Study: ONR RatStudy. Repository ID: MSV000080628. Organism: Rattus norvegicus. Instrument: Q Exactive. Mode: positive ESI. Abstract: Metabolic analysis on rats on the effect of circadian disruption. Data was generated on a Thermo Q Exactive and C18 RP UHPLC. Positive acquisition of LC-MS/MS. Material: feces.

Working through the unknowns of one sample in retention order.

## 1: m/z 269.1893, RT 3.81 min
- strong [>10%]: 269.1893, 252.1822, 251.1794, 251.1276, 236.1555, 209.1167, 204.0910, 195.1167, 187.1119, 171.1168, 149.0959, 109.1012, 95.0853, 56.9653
Tentative composition C19H25O+.
Assigned peaks: 95.0853: C7H11+ | 109.1012: C8H13+ | 149.0959: C10H13O+ | 171.1168: C13H15+ loss of C6H10O | 187.1119: C13H15O+ loss of C6H10 | 195.1167: C15H15+ loss of C4H10O | 236.1555: C18H20+• | 251.1794: C19H23+ loss of H2O | 269.1893: precursor

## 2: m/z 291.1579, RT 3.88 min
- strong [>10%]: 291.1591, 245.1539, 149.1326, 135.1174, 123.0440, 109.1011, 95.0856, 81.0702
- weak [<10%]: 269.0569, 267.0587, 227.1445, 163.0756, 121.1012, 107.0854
Tentative composition C17H23O4+.
Assigned peaks: 81.0702: C6H9+ | 95.0856: C7H11+ | 107.0854: C8H11+ | 109.1011: C8H13+ | 121.1012: C9H13+ | 123.0440: C7H7O2+ | 135.1174: C10H15+ | 149.1326: C11H17+ | 163.0756: C10H11O2+ | 227.1445: C16H19O+ loss of CH2O2 + H2O | 245.1539: C16H21O2+ loss of CH2O2 | 291.1591: precursor

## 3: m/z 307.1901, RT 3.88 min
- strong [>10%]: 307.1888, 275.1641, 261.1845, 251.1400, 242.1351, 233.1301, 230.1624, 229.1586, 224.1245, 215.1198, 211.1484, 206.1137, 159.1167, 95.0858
Ion formula C18H27O4+; adduct and structure open. A better scan would help confirm this.
Assigned peaks: 95.0858: C7H11+ | 159.1167: C12H15+ | 211.1484: C16H19+ loss of C2H8O4 | 229.1586: C16H21O+ loss of C2H6O3 | 261.1845: C17H25O2+ loss of CH2O2 | 275.1641: C17H23O3+ loss of CH4O | 307.1888: precursor

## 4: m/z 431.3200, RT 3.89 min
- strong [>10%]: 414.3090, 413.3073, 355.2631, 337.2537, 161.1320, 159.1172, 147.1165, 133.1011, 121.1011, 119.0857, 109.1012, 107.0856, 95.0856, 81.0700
By mass alone: 161.1320 C12H17+, 159.1172 C12H15+, 147.1165 C11H15+, 133.1011 C10H13+, 121.1011 C9H13+, 119.0857 C9H11+, 109.1012 C8H13+, 107.0856 C8H11+, 95.0856 C7H11+, 81.0700 C6H9+.

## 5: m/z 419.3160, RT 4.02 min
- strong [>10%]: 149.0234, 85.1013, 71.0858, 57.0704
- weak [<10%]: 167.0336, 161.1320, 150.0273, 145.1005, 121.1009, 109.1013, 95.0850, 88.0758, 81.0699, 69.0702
C26H43O4+; most likely C26H42O4 as [M+H]+. No structure assigned.
Candidates for C26H42O4 [M+H]+, with the chance of each: Diisononyl phthalate, CC(C)CCCCCCOC(=O)c1ccccc1C(=O)OCCCCCCC(C)C: 30% | Bis(3,5,5-trimethylhexyl) phthalate, CC(CCOC(=O)c1ccccc1C(=O)OCCC(C)CC(C)(C)C)CC(C)(C)C: 5% | bis(2,4-dimethylheptyl) benzene-1,2-dicarboxylate, CCCC(C)CC(C)COC(=O)c1ccccc1C(=O)OCC(C)CC(C)CCC: 3% | not listed: 62%
Assigned peaks: 57.0704: C4H9+ | 71.0858: C5H11+ | 85.1013: C6H13+ | 95.0850: C7H11+ | 149.0234: C8H5O3+

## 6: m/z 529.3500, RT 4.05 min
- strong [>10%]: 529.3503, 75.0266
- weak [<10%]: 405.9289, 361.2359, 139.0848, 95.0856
Tentative composition C30H50NaO6+. A better scan would help confirm this.

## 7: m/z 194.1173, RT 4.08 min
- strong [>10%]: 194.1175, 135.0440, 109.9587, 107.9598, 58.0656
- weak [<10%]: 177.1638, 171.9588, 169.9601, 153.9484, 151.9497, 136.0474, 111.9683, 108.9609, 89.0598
C11H16NO2+; most likely C11H15NO2 as [M+H]+. No structure assigned. Class: Benzene and substituted derivatives.
Assigned peaks: 58.0656: C3H8N+ | 135.0440: C8H7O2+ loss of C3H9N | 194.1175: precursor

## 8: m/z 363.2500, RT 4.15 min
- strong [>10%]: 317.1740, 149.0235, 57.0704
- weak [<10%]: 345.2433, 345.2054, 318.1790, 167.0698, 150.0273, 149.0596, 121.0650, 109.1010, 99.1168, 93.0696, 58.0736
Tentatively Diheptyl phthalate, CCCCCCCOC(=O)c1ccccc1C(=O)OCCCCCCC or a related isomer (C22H34O4, [M+H]+). Class: Benzene and substituted derivatives.
Candidates for C22H34O4 [M+H]+, with the chance of each: Diisoheptyl phthalate, CC(C)CCCCOC(=O)c1ccccc1C(=O)OCCCCC(C)C: 30% | Diheptyl phthalate, CCCCCCCOC(=O)c1ccccc1C(=O)OCCCCCCC: 13% | bis(4,4-dimethylpentyl) benzene-1,2-dicarboxylate, CC(C)(C)CCCOC(=O)c1ccccc1C(=O)OCCCC(C)(C)C: 8% | bis(2-ethylpentyl) benzene-1,2-dicarboxylate, CCCC(CC)COC(=O)c1ccccc1C(=O)OCC(CC)CCC: 5% | bis(4-methylhexyl) benzene-1,2-dicarboxylate, CCC(C)CCCOC(=O)c1ccccc1C(=O)OCCCC(C)CC: 5% | not listed: 39%
Assigned peaks: 57.0704: C4H9+ | 99.1168: C7H15+ | 121.0650: C8H9O+ | 149.0235: C8H5O3+ | 149.0596: C9H9O2+ | 167.0698: C9H11O3+

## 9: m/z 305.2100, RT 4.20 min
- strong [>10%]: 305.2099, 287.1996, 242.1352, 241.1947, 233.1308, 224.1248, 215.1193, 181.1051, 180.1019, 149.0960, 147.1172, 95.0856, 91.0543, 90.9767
Tentative composition C19H29O3+.

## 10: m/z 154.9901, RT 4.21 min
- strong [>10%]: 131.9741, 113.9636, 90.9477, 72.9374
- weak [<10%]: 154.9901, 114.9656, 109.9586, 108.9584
Reads as inorganic or metal-containing ion.

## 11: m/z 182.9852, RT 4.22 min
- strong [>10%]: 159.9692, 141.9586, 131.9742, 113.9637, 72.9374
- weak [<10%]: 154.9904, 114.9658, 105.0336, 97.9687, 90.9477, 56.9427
Reads as inorganic or metal-containing ion.

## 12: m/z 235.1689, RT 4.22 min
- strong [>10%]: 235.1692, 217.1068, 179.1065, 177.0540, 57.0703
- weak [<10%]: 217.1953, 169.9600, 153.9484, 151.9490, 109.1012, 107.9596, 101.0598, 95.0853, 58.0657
C15H23O2+; most likely C15H22O2 as [M+H]+. No structure assigned.

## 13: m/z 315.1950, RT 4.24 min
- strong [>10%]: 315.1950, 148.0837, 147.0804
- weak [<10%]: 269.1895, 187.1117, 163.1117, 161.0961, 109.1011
C20H27O3+; most likely C20H26O3 as [M+H]+. No structure assigned.
Candidates for C20H26O3 [M+H]+, with the chance of each: CC(C)c1ccc2c(c1)C(=O)CC1C(C)(C(=O)O)CCCC21C: 31% | C=C(C)c1ccc2c(c1)CCC1C(C)(CCCC1(C)C(=O)O)O2: 4% | 12-Oxograndiflorenic acid, C=C1CC23CCC4C(C)(C(=O)O)CCCC4(C)C2=CC(=O)C1C3: 3% | not listed: 62%
Assigned peaks: 147.0804: C10H11O+ | 187.1117: C13H15O+ | 269.1895: C19H25O+ loss of CH2O2 | 315.1950: precursor

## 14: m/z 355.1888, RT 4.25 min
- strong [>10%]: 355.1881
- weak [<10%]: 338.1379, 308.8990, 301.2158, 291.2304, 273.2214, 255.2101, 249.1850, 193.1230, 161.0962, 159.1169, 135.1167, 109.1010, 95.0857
Tentative composition C20H28NaO4+. Another ion of the same compound would help confirm this.
Assigned peaks: 95.0857: C7H11+ | 109.1010: C8H13+ | 135.1167: C10H15+ | 159.1169: C12H15+ | 161.0962: C11H13O+ | 193.1230: C12H17O2+ | 249.1850: C16H25O2+ | 355.1881: precursor

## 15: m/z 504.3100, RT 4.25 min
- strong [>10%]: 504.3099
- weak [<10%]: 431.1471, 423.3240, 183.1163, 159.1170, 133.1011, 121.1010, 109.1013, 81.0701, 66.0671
Tentatively CSCCNC(=O)CCC(C)C1CCC2C3C(O)CC4CC(O)CCC4(C)C3CC(O)C12C or a related isomer (C27H47NO4S, [M+Na]+). Another ion of the same compound would help confirm this.
Assigned peaks: 81.0701: C6H9+ | 109.1013: C8H13+ | 121.1010: C9H13+ | 133.1011: C10H13+ | 159.1170: C12H15+ | 183.1163: C14H15+ | 423.3240: C27H44NaO2+ loss of H3NO2S | 504.3099: precursor

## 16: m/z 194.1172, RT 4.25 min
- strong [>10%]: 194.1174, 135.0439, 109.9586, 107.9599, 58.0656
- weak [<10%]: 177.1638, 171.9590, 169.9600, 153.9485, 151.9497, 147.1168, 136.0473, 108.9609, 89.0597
C11H16NO2+; most likely C11H15NO2 as [M+H]+. No structure assigned.
Assigned peaks: 58.0656: C3H8N+ | 135.0439: C8H7O2+ loss of C3H9N | 194.1174: precursor

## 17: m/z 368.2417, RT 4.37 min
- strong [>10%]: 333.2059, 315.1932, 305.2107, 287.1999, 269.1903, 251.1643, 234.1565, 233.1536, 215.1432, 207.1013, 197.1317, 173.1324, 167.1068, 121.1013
Tentative composition C20H34NO5+.
Assigned peaks: 121.1013: C9H13+ | 167.1068: C10H15O2+ | 173.1324: C13H17+ | 197.1317: C15H17+ | 207.1013: C12H15O3+ | 233.1536: C15H21O2+ | 251.1643: C15H23O3+ | 269.1903: C19H25O+ loss of CH9NO4 | 287.1999: C19H27O2+ loss of CH7NO3 | 305.2107: C19H29O3+ loss of CH5NO2 | 315.1932: C20H27O3+ loss of 2 H2O + NH3 | 333.2059: C20H29O4+ loss of H2O + NH3

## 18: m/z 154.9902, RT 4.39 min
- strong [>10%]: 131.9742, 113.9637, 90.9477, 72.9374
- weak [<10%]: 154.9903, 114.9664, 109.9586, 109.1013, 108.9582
Reads as inorganic or metal-containing ion.

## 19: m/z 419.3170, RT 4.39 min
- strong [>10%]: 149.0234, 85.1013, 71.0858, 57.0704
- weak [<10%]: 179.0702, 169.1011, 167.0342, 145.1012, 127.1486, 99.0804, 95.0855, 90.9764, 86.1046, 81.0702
C26H43O4+; most likely C26H42O4 as [M+H]+. No structure assigned. Class: Benzene and substituted derivatives.
Candidates for C26H42O4 [M+H]+, with the chance of each: Diisononyl phthalate, CC(C)CCCCCCOC(=O)c1ccccc1C(=O)OCCCCCCC(C)C: 30% | Bis(3,5,5-trimethylhexyl) phthalate, CC(CCOC(=O)c1ccccc1C(=O)OCCC(C)CC(C)(C)C)CC(C)(C)C: 5% | bis(2,4-dimethylheptyl) benzene-1,2-dicarboxylate, CCCC(C)CC(C)COC(=O)c1ccccc1C(=O)OCC(C)CC(C)CCC: 3% | not listed: 62%
Assigned peaks: 57.0704: C4H9+ | 71.0858: C5H11+ | 85.1013: C6H13+ | 127.1486: C9H19+ | 149.0234: C8H5O3+

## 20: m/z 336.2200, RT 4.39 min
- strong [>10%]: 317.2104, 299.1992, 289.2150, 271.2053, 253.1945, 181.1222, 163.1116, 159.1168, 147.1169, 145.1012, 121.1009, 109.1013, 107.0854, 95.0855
By mass alone: 159.1168 C12H15+, 147.1169 C11H15+, 145.1012 C11H13+, 121.1009 C9H13+, 109.1013 C8H13+, 107.0854 C8H11+, 95.0855 C7H11+. Formula candidates: C19H31ClN3+ 0.23.

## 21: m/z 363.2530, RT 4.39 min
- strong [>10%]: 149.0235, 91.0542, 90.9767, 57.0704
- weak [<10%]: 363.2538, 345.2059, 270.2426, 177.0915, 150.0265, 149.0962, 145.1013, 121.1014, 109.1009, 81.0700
Tentatively Diheptyl phthalate, CCCCCCCOC(=O)c1ccccc1C(=O)OCCCCCCC or a related isomer (C22H34O4, [M+H]+).
Candidates for C22H34O4 [M+H]+, with the chance of each: Diisoheptyl phthalate, CC(C)CCCCOC(=O)c1ccccc1C(=O)OCCCCC(C)C: 30% | Diheptyl phthalate, CCCCCCCOC(=O)c1ccccc1C(=O)OCCCCCCC: 13% | bis(4,4-dimethylpentyl) benzene-1,2-dicarboxylate, CC(C)(C)CCCOC(=O)c1ccccc1C(=O)OCCCC(C)(C)C: 8% | bis(2-ethylpentyl) benzene-1,2-dicarboxylate, CCCC(CC)COC(=O)c1ccccc1C(=O)OCC(CC)CCC: 5% | bis(4-methylhexyl) benzene-1,2-dicarboxylate, CCC(C)CCCOC(=O)c1ccccc1C(=O)OCCCC(C)CC: 5% | not listed: 39%
Assigned peaks: 57.0704: C4H9+ | 91.0542: C7H7+ | 109.1009: C8H13+ | 149.0235: C8H5O3+ | 177.0915: C11H13O2+ | 363.2538: precursor

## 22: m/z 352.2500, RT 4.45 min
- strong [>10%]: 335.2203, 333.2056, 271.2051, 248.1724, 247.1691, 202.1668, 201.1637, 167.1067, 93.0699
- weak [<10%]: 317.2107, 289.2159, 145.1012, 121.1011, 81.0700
Tentative composition C20H34NO4+. A better scan would help confirm this.
Assigned peaks: 81.0700: C6H9+ | 93.0699: C7H9+ | 121.1011: C9H13+ | 145.1012: C11H13+ | 167.1067: C10H15O2+ | 201.1637: C15H21+ | 247.1691: C16H23O2+ | 271.2051: C19H27O+ loss of CH7NO3 | 289.2159: C19H29O2+ loss of CH5NO2 | 317.2107: C20H29O3+ loss of H2O + NH3 | 335.2203: C20H31O4+ loss of NH3

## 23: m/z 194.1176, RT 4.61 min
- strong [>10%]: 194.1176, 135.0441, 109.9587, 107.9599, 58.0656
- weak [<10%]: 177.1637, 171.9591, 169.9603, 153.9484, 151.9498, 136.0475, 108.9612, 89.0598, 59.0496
C11H16NO2+; most likely C11H15NO2 as [M+H]+. No structure assigned.
Assigned peaks: 58.0656: C3H8N+ | 135.0441: C8H7O2+ loss of C3H9N | 194.1176: precursor

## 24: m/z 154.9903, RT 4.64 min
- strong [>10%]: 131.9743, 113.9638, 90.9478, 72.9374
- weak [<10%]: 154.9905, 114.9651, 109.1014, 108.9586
Reads as inorganic or metal-containing ion.

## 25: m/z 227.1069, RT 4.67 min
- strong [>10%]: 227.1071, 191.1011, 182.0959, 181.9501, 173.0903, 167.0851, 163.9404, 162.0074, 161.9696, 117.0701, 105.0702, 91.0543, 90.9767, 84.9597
Tentative composition C15H15O2+. Much of the strong signal is not assigned to this ion.

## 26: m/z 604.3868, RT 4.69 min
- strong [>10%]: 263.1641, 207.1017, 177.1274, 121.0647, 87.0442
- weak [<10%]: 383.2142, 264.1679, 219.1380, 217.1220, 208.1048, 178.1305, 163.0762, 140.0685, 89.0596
[M+NH4]+ of C34H50O8, probably Cc1cc(CCC(=O)OCCOCCOCCOC(=O)CCc2cc(C)c(O)c(C(C)(C)C)c2)cc(C(C)(C)C)c1O. Class: Benzene and substituted derivatives.
Candidates for C34H50O8 [M+NH4]+, with the chance of each: Cc1cc(CCC(=O)OCCOCCOCCOC(=O)CCc2cc(C)c(O)c(C(C)(C)C)c2)cc(C(C)(C)C)c1O: 85% | not listed: 15%
Assigned peaks: 87.0442: C4H7O2+ | 121.0647: C8H9O+ | 163.0762: C10H11O2+ | 177.1274: C12H17O+ (piece *Cc1cc(C)c(O)c(C(C)(C)C)c1) | 207.1017: C12H15O3+ | 263.1641: C16H23O3+ (piece *CCOC(=O)CCc1cc(C)c(O)c(C(C)(C)C)c1)

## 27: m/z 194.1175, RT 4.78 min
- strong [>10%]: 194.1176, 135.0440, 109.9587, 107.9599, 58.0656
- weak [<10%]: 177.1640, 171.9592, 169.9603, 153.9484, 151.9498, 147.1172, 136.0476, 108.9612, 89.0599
C11H16NO2+; most likely C11H15NO2 as [M+H]+. No structure assigned.
Assigned peaks: 58.0656: C3H8N+ | 135.0440: C8H7O2+ loss of C3H9N | 194.1176: precursor

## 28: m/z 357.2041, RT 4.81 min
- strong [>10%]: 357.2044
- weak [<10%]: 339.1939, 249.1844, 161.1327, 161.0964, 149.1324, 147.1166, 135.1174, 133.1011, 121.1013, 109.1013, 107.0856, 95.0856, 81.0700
Precursor loses H2O to 339.1939. By mass alone: 161.1327 C12H17+, 149.1324 C11H17+, 147.1166 C11H15+, 135.1174 C10H15+, 133.1011 C10H13+, 121.1013 C9H13+, 109.1013 C8H13+, 107.0856 C8H11+, 95.0856 C7H11+, 81.0700 C6H9+. Formula candidates: C17H29N2O6+ 0.11.

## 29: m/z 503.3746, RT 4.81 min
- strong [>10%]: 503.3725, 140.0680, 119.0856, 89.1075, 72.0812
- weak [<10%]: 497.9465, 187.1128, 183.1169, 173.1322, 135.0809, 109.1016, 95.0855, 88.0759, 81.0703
Tentative composition C31H51O5+. A better scan would help confirm this.
